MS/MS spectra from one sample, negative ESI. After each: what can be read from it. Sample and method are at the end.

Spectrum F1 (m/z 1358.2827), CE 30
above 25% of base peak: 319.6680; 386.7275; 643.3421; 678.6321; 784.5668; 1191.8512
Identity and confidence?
Tentative composition C86H169N2O8-. Another ion of the same compound would help confirm this. Some main peaks are unassigned, so the spectrum may be mixed. RT 19.2 min.

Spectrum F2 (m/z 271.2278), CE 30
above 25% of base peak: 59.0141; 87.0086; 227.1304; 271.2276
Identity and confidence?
Tentative composition C16H31O3-. The spectrum may be mixed. RT 19.5 min.
Peak assignments: m/z 59.0141 C2H3O2-; m/z 87.0086 C3H3O3- (loss of C13H28); m/z 271.2276 C16H31O3- (precursor)

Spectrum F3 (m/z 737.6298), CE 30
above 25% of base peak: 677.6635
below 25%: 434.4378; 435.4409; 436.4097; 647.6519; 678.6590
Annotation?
Tentative formulas, best first: C46H89O2S2- (58% of fragment height). Top candidate: [M-H]- of C46H90O2S2. Under C46H89O2S2-: fragment formulas: 677.6635 C45H89OS-, 647.6519 C44H87S-. RT 19.8 min.

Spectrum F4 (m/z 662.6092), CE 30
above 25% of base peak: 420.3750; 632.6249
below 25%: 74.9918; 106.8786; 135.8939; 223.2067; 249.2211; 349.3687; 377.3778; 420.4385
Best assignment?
Tentative formulas, best first: C42H80NO4- (20% of fragment height). Under C42H80NO4-: main product ions: 377.3778 C26H49O-, 223.2067 C15H27O-. RT 19.3 min.

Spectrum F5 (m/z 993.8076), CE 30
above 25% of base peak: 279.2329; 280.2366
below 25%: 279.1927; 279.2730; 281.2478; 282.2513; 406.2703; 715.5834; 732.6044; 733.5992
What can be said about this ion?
[M-H]- of C59H112NO8P; a weak lead is CCCCCC=CCC=CCCCCCCCC(=O)OC(COC=CCCCCCCCCCCCCCCCCCCCC)COP(=O)(O)OCCNC(=O)CCCCCCCCCCCCC or something close to it. The selected precursor is its M+1 isotope peak. RT 20.3 min.

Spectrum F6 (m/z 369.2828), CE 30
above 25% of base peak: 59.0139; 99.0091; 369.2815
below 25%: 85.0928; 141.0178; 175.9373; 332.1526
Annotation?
Not annotated. The spectrum may be mixed. RT 22.2 min.

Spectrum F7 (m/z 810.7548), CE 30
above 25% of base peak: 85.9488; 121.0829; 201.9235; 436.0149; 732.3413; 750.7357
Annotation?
Probably Cer 48:0;O3, C48H97NO4, as [M+CH3COO]-. Some main peaks are unassigned, so the spectrum may be mixed. RT 20.6 min.

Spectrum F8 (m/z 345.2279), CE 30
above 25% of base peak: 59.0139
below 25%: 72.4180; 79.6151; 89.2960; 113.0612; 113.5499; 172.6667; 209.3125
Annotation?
Composition C18H33O6-; not identified further. The spectrum may be mixed. RT 27.5 min.
Peak assignments: m/z 59.0139 C2H3O2-; m/z 113.0612 C6H9O2-

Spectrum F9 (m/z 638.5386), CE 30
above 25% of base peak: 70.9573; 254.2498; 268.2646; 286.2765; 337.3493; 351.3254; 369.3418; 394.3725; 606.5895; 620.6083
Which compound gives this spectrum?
Tentative composition C46H69O-. The selected precursor is its M+1 isotope peak. The spectrum may be mixed. RT 18.3 min.

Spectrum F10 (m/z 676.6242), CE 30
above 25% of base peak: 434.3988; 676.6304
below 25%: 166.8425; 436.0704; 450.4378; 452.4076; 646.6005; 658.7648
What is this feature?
Tentative composition C43H82NO4-. RT 19.6 min.

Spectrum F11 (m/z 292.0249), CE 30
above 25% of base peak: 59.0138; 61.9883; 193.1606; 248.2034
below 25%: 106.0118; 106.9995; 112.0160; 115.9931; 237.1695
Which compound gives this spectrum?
Not annotated. The spectrum may be mixed. RT 22.5 min.

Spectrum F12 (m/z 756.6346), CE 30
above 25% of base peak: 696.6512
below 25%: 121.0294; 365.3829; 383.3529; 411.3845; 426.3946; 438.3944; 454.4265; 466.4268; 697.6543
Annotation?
Tentative composition C44H86NO8-. RT 18.8 min.
Peak assignments: m/z 121.0294 C7H5O2-; m/z 383.3529 C24H47O3-; m/z 411.3845 C26H51O3-; m/z 426.3946 C26H52NO3-; m/z 454.4265 C28H56NO3-; m/z 466.4268 C29H56NO3-

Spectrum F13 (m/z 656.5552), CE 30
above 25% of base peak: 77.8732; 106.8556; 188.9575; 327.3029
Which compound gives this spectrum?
Likely inorganic or metal-containing ion. RT 18.2 min.

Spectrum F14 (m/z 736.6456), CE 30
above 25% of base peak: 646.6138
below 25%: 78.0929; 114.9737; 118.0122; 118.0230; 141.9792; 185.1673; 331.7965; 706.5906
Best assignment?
Tentative formulas, best first: C45H86NO6- (24% of fragment height). The spectrum may be mixed. RT 19.3 min.

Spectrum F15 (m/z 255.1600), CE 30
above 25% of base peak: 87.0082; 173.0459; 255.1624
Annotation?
Tentative composition C14H23O4-. Another ion of the same compound would help confirm this. The spectrum may be mixed. RT 20.5 min.
Peak assignments: m/z 87.0082 C3H3O3- (loss of C11H20O); m/z 255.1624 C14H23O4- (precursor)

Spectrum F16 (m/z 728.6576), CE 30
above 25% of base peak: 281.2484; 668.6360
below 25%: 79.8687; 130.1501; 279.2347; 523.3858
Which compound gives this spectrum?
Mass differences fit C2H4O2 to 668.6360. Tentative formulas, best first: C47H86NO4- (53% of fragment height). The spectrum may be mixed. RT 18.6 min.

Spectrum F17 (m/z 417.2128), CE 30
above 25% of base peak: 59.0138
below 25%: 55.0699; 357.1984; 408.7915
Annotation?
Composition C20H33O9-; not identified further. A better scan would help confirm this. RT 30.0 min.
Peak assignments: m/z 59.0138 C2H3O2-

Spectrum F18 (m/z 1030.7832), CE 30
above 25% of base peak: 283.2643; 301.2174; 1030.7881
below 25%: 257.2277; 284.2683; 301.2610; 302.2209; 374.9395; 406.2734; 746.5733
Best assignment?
C61H109NO9P-; most likely C61H110NO9P as [M-H]-. No structure assigned. Class: Glycerophospholipids. RT 19.5 min.
Ranked candidates for C61H110NO9P [M-H]-: 0.30 CCC=CCC=CCC=CCC=CCC=CCCCC(=O)OC(COC(=O)CCCCCCCCCCCCCCCCC)COP(=O)(O)OCCNC(=O)CCCCCCCCCCCCCCCCC; 0.09 CCC=CCC=CCC=CCC=CCC=CCCCC(=O)OCC(COP(=O)(O)OCCNC(=O)CCCCCCCCCCCCCCCCC)OC(=O)CCCCCCCCCCCCCCCCC; 0.04 CCC=CCC=CCC=CCC=CCC=CCCCC(=O)OCC(COP(=O)(O)OCCNC(=O)CCCCC)OC(=O)CCCCCCCCCCCCCCCCCCCCCCCCCCCCC; 0.03 CCC=CCC=CCC=CCC=CCC=CCCCC(=O)OCC(COP(=O)(O)OCCNC(=O)CCCCCCCCCCCCCCC)OC(=O)CCCCCCCCCCCCCCCCCCC; 0.54 not listed
Peak assignments: m/z 257.2277 C19H29-; m/z 283.2643 C18H35O2-; m/z 301.2174 C20H29O2-; m/z 1030.7881 C61H109NO9P- (precursor)

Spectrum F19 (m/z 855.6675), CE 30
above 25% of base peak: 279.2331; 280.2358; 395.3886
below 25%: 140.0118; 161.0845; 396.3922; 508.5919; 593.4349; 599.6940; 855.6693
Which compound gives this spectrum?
Probably PE 44:2, C49H94NO8P, as [M-H]-. The selected precursor is its M+1 isotope peak. RT 19.2 min.

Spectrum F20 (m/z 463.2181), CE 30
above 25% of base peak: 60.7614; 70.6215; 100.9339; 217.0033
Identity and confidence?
Tentative composition C21H35O11-. Another ion of the same compound would help confirm this. Some main peaks are unassigned, so the spectrum may be mixed. The spectrum may be mixed. RT 27.0 min.

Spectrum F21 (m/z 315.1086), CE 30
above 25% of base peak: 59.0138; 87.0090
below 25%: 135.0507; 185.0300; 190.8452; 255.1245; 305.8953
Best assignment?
Tentative formulas, best first: C14H19O8- (66% of fragment height). Under C14H19O8-: peaks explained: 185.0300 C4H9O8-, 87.0090 C3H3O3-, 59.0138 C2H3O2-. The spectrum may be mixed. RT 28.3 min.

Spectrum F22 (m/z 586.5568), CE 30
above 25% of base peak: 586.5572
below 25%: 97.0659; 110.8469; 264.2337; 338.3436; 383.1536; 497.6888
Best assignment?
Tentative formulas, best first: C39H72NO2- (61% of fragment height). Top candidate: [M-H]- of C39H73NO2. Under C39H72NO2-: main product ions: 338.3436 C22H44NO-, 264.2337 C17H30NO-, 97.0659 C6H9O-. RT 18.6 min.

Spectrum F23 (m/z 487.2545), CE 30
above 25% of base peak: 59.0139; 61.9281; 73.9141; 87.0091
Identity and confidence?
Tentative composition C24H39O10-. The spectrum may be mixed. RT 29.8 min.
Peak assignments: m/z 59.0139 C2H3O2-; m/z 87.0091 C3H3O3-

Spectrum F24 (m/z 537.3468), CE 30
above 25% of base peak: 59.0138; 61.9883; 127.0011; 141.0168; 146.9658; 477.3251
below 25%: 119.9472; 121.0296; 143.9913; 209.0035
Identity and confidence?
Mass differences fit C2H4O2 to 477.3251. RT 24.4 min.

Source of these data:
Species: Caenorhabditis elegans
Mass spectrometer: Thermo Orbitrap ID-X Tribrid
Preparation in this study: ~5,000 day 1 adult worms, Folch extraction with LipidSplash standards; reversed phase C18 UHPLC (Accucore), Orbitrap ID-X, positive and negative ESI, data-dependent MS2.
Method: negative mode lipidomics, C18
Material: whole worms (day 1 adults)
Genotype: wild type
Medium: NGM plates with OP50, 51 mM NaCl
Time: day 1 adult
Dataset: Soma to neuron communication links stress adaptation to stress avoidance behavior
